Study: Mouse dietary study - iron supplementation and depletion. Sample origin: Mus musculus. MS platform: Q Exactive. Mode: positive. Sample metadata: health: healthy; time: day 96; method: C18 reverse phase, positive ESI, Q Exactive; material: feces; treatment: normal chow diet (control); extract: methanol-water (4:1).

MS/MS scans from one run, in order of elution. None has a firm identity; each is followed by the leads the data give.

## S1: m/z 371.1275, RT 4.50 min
291.170:110[C16H23N2O3+] 273.160:55[C16H21N2O2+] 166.086:999[C9H12NO2+] 148.076:131[C9H10NO+]
Call: Likely formula C16H22N2O6S ([M+H]+, ion C16H23N2O6S+). Another ion of the same compound would help confirm this.

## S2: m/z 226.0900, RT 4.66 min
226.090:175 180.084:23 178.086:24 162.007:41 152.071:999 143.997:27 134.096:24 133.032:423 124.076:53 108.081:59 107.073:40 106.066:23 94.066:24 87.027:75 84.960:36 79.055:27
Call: Ranked ion formulas (unconfirmed): C11H16NO2S+ 0.90. If right, neutral C11H15NO2S, [M+H]+. If C11H16NO2S+: assigned ions: 152.071 C8H10NO2+, 133.032 C5H9O2S+, 124.076 C7H10NO+, 108.081 C7H10N+, 87.027 C4H7S+. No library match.

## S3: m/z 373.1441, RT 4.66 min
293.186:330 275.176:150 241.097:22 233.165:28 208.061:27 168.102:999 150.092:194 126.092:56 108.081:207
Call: Low-mass fragments fit 150.092 C9H12NO+, 126.092 C7H12NO+, 108.081 C7H10N+. Ranked ion formulas (unconfirmed): C16H25N2O6S+ 0.08. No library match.

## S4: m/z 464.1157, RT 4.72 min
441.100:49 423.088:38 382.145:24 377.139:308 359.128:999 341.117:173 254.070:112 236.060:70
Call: Ranked ion formulas (unconfirmed): C25H22NO6S+ 0.15. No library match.

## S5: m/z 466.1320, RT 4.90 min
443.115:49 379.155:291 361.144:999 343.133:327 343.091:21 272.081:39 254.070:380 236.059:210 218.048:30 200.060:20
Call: Ranked ion formulas (unconfirmed): C25H24NO6S+ 0.42; C17H28N3O8S2+ 0.19. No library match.

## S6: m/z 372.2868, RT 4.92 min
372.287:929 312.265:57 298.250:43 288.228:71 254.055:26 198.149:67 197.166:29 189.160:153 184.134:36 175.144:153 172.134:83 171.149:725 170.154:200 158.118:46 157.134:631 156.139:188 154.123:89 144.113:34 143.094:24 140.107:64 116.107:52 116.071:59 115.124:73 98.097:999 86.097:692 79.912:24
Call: Low-mass fragments fit 172.134 C9H18NO2+, 157.134 C8H17N2O+, 156.139 C9H18NO+, 116.107 C6H14NO+, 116.071 C5H10NO2+, 115.124 C6H15N2+, 98.097 C6H12N+, 86.097 C5H12N+. Commonly read as 86.097 (leucine or isoleucine immonium), though other structures fit. Ranked ion formulas (unconfirmed): C19H38N3O4+ 0.15. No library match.

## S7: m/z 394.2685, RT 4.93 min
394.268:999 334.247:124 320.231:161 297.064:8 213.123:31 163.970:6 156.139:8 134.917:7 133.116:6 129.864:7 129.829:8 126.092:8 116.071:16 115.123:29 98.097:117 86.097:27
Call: Losses from the precursor: C2H4O2 to 334.247. Low-mass fragments fit 156.139 C9H18NO+, 126.092 C7H12NO+, 116.071 C5H10NO2+, 115.123 C6H15N2+, 98.097 C6H12N+, 86.097 C5H12N+. Commonly read as 86.097 (leucine or isoleucine immonium), though other structures fit. No confident formula. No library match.

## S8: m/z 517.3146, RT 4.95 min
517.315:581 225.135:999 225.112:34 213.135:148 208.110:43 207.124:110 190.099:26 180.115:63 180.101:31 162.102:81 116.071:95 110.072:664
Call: Low-mass fragments fit 116.071 C5H10NO2+, 110.072 C5H8N3+. Commonly read as 110.072 (histidine immonium), though other structures fit. No confident formula. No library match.

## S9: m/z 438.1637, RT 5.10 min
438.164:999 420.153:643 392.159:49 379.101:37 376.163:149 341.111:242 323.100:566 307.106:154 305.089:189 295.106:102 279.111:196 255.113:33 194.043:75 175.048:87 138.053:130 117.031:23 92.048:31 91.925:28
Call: Losses from the precursor: H2O to 420.153. Ranked ion formulas (unconfirmed): C21H25N3NaO6+ 0.76. If right, neutral C21H25N3O6, [M+Na]+. If C21H25N3NaO6+: fragments: 420.153 C21H23N3NaO5+, 392.159 C20H23N3NaO4+, 376.163 C20H23N3NaO3+, 341.111 C16H18N2NaO5+, 323.100 C16H16N2NaO4+, 307.106 C16H16N2NaO3+, 295.106 C15H16N2NaO3+, 279.111 C15H16N2NaO2+, 255.113 C15H15N2O2+, 194.043 C7H9NNaO4+, 175.048 C7H8N2NaO2+, 138.053 C5H9NNaO2+, 92.048 C4H7NNa+. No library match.

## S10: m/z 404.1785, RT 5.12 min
404.178:999[C18H27N3NaO6+ (precursor)] 386.170:639[C18H25N3NaO5+] 358.175:143[C17H25N3NaO4+] 342.179:185[C17H25N3NaO3+] 315.752:54 307.126:230 306.095:53[C13H17NNaO6+] 289.117:440[C13H18N2NaO4+] 273.121:438[C13H18N2NaO3+] 271.106:206[C13H16N2NaO3+] 261.122:130[C12H18N2NaO3+] 245.126:250[C12H18N2NaO2+] 175.048:145[C7H8N2NaO2+] 138.053:386[C5H9NNaO2+] 116.072:91[C5H10NO2+] 91.073:46
Call: Best ion formula, uncertain: C18H27N3NaO6+.

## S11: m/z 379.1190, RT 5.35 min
379.117:190[C17H24NaO6S+ (precursor)] 333.112:385 325.215:90 315.157:271[C17H24NaO4+] 297.146:999[C17H22NaO3+] 275.163:39 269.152:231[C16H22NaO2+] 257.092:208 254.101:69 251.141:843[C16H20NaO+] 229.160:117[C16H21O+] 210.238:34 183.889:34 109.102:34 89.060:51[C4H9O2+]
Call: Likely formula C17H24O6S ([M+Na]+, ion C17H24NaO6S+). Another ion of the same compound would help confirm this.

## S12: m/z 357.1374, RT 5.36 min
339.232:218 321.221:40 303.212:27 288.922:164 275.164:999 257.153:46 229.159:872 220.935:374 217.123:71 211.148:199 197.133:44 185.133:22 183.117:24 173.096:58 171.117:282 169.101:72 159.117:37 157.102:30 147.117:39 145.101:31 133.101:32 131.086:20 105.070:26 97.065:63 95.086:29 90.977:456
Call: Low-mass fragments fit 171.117 C13H15+, 169.101 C13H13+, 97.065 C6H9O+. No confident formula. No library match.

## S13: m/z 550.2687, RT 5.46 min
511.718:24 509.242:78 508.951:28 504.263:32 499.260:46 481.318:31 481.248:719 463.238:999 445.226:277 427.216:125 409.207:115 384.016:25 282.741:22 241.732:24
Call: Ranked ion formulas (unconfirmed): C25H44NO10S+ 0.44. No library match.

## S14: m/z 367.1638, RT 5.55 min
367.164:999[C19H24N2NaO4+ (precursor)] 349.202:19 270.110:934[C14H17NNaO3+] 270.080:19 252.100:45[C14H15NNaO2+] 173.058:20
Call: Likely formula C19H24N2O4 ([M+Na]+, ion C19H24N2NaO4+).
Candidates for C19H24N2O4 [M+Na]+, with the chance of each: 0.12 O=C(O)C1CCCN1C(=O)C1CCCN1C(=O)CCc1ccccc1 (in silico); 0.88 something else

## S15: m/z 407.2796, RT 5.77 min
389.268:999 371.257:589 353.247:982[C24H33O2+] 335.237:276[C24H31O+] 329.247:201[C22H33O2+] 311.237:439[C22H31O+] 293.227:191[C22H29+] 283.242:242[C21H31+] 271.206:209[C19H27O+] 255.211:275[C19H27+] 253.196:270 225.165:113 201.164:338[C15H21+] 199.148:155[C15H19+] 187.148:167[C14H19+] 185.133:133[C14H17+] 179.107:874[C11H15O2+] 173.133:354[C13H17+] 171.117:119[C13H15+] 169.086:258[C9H13O3+] 167.106:399[C10H15O2+] 161.133:188[C12H17+] 159.117:458[C12H15+] 157.102:168[C12H13+] 147.117:206[C11H15+] 145.102:206[C11H13+] 135.117:196[C10H15+] 133.101:435[C10H13+] 131.086:117[C10H11+] 121.102:148[C9H13+] 119.086:207[C9H11+] 107.086:256[C8H11+] 105.070:176[C8H9+] 95.086:217[C7H11+] 93.070:134[C7H9+] 81.071:164[C6H9+]
Call: Likely formula C24H38O5 ([M+H]+, ion C24H39O5+). Likely class: Steroids and steroid derivatives.

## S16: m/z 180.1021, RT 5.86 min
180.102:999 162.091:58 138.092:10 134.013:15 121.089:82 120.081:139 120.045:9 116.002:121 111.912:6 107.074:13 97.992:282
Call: Best ion formula, uncertain: C10H14NO2+.
